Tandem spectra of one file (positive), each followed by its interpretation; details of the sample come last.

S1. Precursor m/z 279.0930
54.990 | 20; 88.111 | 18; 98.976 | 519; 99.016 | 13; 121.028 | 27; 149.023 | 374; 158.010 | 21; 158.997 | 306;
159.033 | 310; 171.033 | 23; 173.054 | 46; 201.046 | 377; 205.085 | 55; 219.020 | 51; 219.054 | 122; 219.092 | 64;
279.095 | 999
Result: Ion formula C18H16OP+; adduct and structure open. Some main peaks are unassigned, so the spectrum may be mixed. tR 4.9 min.

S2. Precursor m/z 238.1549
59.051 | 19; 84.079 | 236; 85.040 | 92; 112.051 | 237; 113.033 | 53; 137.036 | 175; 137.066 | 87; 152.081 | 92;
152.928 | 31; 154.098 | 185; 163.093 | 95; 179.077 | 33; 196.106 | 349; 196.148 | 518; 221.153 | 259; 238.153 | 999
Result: Best ion formula, uncertain: C12H20N3O2+. A better scan would help confirm this. tR 5.0 min.

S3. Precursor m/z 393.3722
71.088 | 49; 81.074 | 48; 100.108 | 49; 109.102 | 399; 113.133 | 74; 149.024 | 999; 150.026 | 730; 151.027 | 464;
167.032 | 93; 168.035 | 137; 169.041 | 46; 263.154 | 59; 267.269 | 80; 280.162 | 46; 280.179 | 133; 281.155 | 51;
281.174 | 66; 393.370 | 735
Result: Best ion formula, uncertain: C26H49O2+. Another ion of the same compound would help confirm this. tR 4.5 min.

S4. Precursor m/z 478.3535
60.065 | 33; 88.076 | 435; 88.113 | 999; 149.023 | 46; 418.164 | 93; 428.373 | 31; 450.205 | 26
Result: Formula candidates: C28H48NO5+ (score 0.65, explains 56%). The first would be C28H47NO5 as [M+H]+. Under C28H48NO5+: fragments: 149.023 C8H5O3+, 88.113 C5H14N+, 88.076 C4H10NO+. tR 4.9 min.

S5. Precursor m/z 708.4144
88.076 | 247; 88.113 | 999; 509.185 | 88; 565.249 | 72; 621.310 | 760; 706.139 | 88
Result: Fragments with one fitting formula: 88.113 C5H14N+, 88.076 C4H10NO+. tR 4.6 min.

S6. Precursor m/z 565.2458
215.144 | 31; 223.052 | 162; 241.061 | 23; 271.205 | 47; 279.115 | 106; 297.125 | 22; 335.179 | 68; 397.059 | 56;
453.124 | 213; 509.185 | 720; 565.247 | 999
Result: Best ion formula, uncertain: C29H43O7P2+. tR 4.7 min.
Fragment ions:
  565.247 C29H43O7P2+ (precursor)
  509.185 C25H35O7P2+ (C4H8 lost)
  453.124 C21H27O7P2+
  397.059 C17H19O7P2+
  279.115 C15H20O3P+
  271.205 C19H27O+
  223.052 C11H12O3P+
  215.144 C15H19O+

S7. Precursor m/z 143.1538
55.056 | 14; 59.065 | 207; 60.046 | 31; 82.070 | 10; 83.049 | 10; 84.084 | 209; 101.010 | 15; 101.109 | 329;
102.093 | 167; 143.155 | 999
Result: Best ion formula, uncertain: C8H19N2+. The call may need more than this one scan. tR 5.0 min.

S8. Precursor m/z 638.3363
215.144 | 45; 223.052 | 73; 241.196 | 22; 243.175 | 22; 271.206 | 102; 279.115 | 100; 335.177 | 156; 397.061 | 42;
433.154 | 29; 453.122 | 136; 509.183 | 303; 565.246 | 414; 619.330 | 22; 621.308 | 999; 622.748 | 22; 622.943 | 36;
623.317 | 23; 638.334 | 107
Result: Best ion formula, uncertain: C33H54NO7P2+. tR 4.7 min.
Possible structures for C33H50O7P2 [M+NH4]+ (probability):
  CC(C)(C)c1ccc(OP2OCC3(CO2)COP(=O)(Oc2ccc(C(C)(C)C)cc2C(C)(C)C)OC3)c(C(C)(C)C)c1: 0.39
  none of these: 0.61
Fragment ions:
  638.334 C33H54NO7P2+ (precursor)
  621.308 C33H51O7P2+ (NH3 lost)
  565.246 C29H43O7P2+ (C4H11N lost)
  509.183 C25H35O7P2+
  453.122 C21H27O7P2+
  397.061 C17H19O7P2+
  279.115 C15H20O3P+
  271.206 C19H27O+
  223.052 C11H12O3P+
  215.144 C15H19O+

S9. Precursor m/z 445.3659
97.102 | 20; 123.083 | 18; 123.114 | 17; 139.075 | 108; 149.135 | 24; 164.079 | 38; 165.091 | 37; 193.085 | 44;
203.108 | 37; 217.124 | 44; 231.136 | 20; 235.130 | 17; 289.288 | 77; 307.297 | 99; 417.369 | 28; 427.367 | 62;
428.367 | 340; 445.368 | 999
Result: Best ion formula, uncertain: C29H49O3+. A better scan would help confirm this. tR 4.9 min.
Fragment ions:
  445.368 C29H49O3+ (precursor)
  428.367 C29H48O2+•
  289.288 C21H37+
  193.085 C11H13O3+
  165.091 C10H13O2+
  139.075 C8H11O2+

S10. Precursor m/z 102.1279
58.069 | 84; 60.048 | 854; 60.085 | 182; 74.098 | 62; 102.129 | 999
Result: Best ion formula, uncertain: C6H16N+. tR 5.0 min.

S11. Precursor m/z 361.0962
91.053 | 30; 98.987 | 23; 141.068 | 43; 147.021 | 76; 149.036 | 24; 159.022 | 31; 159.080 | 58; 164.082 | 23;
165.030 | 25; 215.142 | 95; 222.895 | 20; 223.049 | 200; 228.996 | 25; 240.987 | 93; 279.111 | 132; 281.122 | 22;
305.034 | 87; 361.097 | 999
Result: Best ion formula, uncertain: C15H23O6P2+. May be an in-source fragment. tR 4.5 min.
Fragment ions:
  361.097 C15H23O6P2+ (precursor)
  305.034 C11H15O6P2+ (C4H8 lost)
  223.049 C4H17O6P2+
  164.082 C10H12O2+•
  159.080 C11H11O+
  149.036 C5H10O3P+
  147.021 C5H8O3P+
  141.068 C4H14O3P+
  91.053 C7H7+

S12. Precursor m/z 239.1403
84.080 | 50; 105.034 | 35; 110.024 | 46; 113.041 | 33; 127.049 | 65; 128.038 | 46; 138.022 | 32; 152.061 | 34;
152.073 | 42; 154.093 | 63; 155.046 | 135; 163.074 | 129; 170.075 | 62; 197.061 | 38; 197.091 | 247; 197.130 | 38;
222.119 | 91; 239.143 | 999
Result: Precursor loses C2H2O to 197.130. Fragments with one fitting formula: 110.024 C5H4NO2+, 84.080 C5H10N+. Often a marker: 84.080 (lysine or pipecolate immonium); isomers are possible. tR 5.1 min.

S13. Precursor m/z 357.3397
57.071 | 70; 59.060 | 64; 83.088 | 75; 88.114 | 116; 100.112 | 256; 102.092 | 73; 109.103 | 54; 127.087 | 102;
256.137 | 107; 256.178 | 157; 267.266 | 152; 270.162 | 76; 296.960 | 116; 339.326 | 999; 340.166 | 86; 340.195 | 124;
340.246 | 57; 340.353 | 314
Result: Fragments with one fitting formula: 102.092 C5H12NO+, 100.112 C6H14N+, 59.060 C2H7N2+, 57.071 C4H9+. tR 4.8 min.

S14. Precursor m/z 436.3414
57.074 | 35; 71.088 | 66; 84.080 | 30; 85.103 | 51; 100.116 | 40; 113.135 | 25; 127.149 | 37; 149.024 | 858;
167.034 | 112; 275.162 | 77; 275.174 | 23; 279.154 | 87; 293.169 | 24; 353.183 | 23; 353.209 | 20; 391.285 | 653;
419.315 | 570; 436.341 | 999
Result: Likely Diisononyl phthalate, CC(C)CCCCCCOC(=O)c1ccccc1C(=O)OCCCCCCC(C)C or a close isomer (C26H42O4, [M+NH4]+). tR 4.9 min.
Possible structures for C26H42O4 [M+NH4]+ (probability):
  Diisononyl phthalate, CC(C)CCCCCCOC(=O)c1ccccc1C(=O)OCCCCCCC(C)C: 0.77
  Bis(3,5,5-trimethylhexyl) phthalate, CC(CCOC(=O)c1ccccc1C(=O)OCCC(C)CC(C)(C)C)CC(C)(C)C: 0.06
  Dinonyl phthalate, CCCCCCCCCOC(=O)c1ccccc1C(=O)OCCCCCCCCC: 0.03
  none of these: 0.14
Fragment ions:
  436.341 C26H46NO4+ (precursor)
  419.315 C26H43O4+ (NH3 lost)
  391.285 C24H39O4+ (C2H7N lost)
  167.034 C8H7O4+
  149.024 C8H5O3+
  127.149 C9H19+

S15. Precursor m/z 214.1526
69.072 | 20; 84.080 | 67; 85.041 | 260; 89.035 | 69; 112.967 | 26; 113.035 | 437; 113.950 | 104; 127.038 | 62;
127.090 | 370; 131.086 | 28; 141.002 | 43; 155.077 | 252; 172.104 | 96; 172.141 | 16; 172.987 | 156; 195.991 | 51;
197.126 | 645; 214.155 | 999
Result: Precursor loses NH3 to 197.126. Fragments with one fitting formula: 84.080 C5H10N+. tR 4.9 min.

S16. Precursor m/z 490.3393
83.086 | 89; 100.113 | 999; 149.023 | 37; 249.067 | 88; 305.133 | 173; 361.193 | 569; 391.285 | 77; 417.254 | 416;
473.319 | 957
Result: Fragments with one fitting formula: 100.113 C6H14N+, 83.086 C6H11+. tR 4.6 min.

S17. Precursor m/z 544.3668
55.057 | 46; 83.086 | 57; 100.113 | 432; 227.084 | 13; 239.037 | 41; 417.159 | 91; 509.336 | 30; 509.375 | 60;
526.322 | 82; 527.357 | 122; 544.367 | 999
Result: Fragments with one fitting formula: 100.113 C6H14N+, 83.086 C6H11+. tR 4.6 min.

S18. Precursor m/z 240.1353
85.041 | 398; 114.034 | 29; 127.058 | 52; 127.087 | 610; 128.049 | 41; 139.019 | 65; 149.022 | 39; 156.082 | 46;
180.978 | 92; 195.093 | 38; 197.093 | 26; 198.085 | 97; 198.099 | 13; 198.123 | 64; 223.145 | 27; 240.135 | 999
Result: Fragments with one fitting formula: 127.087 C6H11N2O+. tR 5.1 min.

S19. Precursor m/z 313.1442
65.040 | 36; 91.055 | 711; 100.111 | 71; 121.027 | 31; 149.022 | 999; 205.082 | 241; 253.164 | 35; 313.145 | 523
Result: Best ion formula, uncertain: C19H21O4+. A better scan would help confirm this. tR 5.0 min.

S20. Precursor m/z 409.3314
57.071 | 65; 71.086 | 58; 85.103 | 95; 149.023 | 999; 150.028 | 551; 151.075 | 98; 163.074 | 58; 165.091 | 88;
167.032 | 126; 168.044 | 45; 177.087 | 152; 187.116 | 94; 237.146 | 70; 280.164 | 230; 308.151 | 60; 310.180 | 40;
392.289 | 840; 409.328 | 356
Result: Best ion formula, uncertain: C25H45O4+. A better scan would help confirm this. tR 4.9 min.

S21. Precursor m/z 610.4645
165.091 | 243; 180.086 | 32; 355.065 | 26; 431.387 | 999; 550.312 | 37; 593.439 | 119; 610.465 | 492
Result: Tentatively Cc1c(C)c2c(c(C)c1OC1OC(CO)C(O)C(O)C1O)CCC(C)(CCCC(C)CCCC(C)CCCC(C)C)O2 or a related isomer (C35H60O7, [M+NH4]+). tR 4.9 min.
Possible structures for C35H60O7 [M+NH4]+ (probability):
  Cc1c(C)c2c(c(C)c1OC1OC(CO)C(O)C(O)C1O)CCC(C)(CCCC(C)CCCC(C)CCCC(C)C)O2: 0.68
  Cc1c(C)c2c(c(C)c1OC1OC(C(O)CO)C(O)C1O)CCC(C)(CCCC(C)CCCC(C)CCCC(C)C)O2: 0.05
  none of these: 0.27
Fragment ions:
  610.465 C35H64NO7+ (precursor)
  593.439 C35H61O7+ (NH3 lost)
  431.387 C29H51O2+
  165.091 C10H13O2+

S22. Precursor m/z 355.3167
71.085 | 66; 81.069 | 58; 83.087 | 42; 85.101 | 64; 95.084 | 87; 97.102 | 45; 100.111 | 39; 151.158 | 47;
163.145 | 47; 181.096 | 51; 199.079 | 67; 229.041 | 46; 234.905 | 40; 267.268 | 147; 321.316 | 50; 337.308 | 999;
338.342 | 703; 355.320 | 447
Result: Fragments with one fitting formula: 85.101 C6H13+, 71.085 C5H11+. tR 4.6 min.

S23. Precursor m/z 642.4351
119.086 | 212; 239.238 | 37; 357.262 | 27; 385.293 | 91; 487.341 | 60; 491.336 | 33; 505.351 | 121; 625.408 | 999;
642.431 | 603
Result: Precursor loses NH3 to 625.408. Formula candidates: C38H60NO7+ (score 0.83, explains 100%). The first would be C38H56O7 as [M+NH4]+. Under C38H60NO7+: peaks explained: 625.408 C38H57O7+, 505.351 C30H49O6+, 487.341 C30H47O5+, 385.293 C22H41O5+, 119.086 C9H11+. tR 4.6 min.

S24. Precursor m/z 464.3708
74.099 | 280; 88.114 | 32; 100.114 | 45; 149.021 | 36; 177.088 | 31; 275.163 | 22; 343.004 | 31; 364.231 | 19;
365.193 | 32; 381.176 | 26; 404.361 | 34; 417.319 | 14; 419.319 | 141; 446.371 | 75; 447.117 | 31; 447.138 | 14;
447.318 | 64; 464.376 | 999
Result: Best ion formula, uncertain: C28H50NO4+. A better scan would help confirm this. tR 4.9 min.

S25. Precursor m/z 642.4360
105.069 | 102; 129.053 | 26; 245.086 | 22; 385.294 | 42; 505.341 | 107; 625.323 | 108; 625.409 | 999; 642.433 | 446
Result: Best ion formula, uncertain: C38H60NO7+. tR 4.9 min.
Possible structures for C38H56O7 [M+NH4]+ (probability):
  CCCCCCCCCCCCCCCC(=O)OCC(O)C1OC(c2ccc(C)cc2)OC2COC(c3ccc(C)cc3)OC21 (in silico): 0.10
  none of these: 0.90
Fragment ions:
  642.433 C38H60NO7+ (precursor)
  625.409 C38H57O7+ (NH3 lost)
  505.341 C29H47NO6+•
  385.294 C22H41O5+
  105.069 C8H9+

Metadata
Organism or sample type: Homo sapiens
Run details: treatment: rest; clinical group: scleroderma, high risk, borderline pulmonary pressures; method: reversed-phase LC-MS, positive mode, QTOF; material: plasma
Data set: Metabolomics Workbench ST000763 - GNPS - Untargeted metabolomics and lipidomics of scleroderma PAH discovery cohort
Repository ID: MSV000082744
